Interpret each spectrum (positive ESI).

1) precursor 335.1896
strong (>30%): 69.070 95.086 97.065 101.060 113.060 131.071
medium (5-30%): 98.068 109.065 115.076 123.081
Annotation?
Low-mass fragments fit 131.071 C6H11O3+, 123.081 C8H11O+, 115.076 C6H11O2+, 113.060 C6H9O2+, 109.065 C7H9O+, 101.060 C5H9O2+, 97.065 C6H9O+, 95.086 C7H11+, 69.070 C5H9+. RT = 220 s

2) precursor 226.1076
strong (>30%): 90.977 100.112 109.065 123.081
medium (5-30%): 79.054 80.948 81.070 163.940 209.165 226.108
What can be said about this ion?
Tentative composition C11H16NO4+. RT = 112 s

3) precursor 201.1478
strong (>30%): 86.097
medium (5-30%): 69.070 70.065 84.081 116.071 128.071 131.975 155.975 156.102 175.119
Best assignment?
Low-mass fragments fit 156.102 C8H14NO2+, 128.071 C6H10NO2+, 69.070 C5H9+. RT = 27 s

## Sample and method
Sample origin: Mus musculus
Acquired on: Q Exactive
Treatment: mono-colonized with Fusobacterium mortiforum
Material: feces
Study: Mono-Colonized GF Reporter Mice
